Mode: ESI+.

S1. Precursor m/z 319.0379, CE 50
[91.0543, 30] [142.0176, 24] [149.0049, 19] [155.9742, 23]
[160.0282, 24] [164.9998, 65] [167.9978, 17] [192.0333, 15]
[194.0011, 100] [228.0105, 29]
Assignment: By mass alone: 91.0543 C7H7+.

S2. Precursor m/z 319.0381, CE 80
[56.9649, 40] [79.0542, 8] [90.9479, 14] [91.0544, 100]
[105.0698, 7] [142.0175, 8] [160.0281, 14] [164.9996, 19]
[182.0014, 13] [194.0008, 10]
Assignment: By mass alone: 105.0698 C8H9+, 91.0544 C7H7+, 79.0542 C6H7+.

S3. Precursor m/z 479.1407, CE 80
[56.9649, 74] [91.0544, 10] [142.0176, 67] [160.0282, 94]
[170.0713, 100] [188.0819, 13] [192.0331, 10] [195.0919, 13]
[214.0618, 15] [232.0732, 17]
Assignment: By mass alone: 170.0713 C10H8N3+, 91.0544 C7H7+.

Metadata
Organism listed for the study: Homo sapiens
Project: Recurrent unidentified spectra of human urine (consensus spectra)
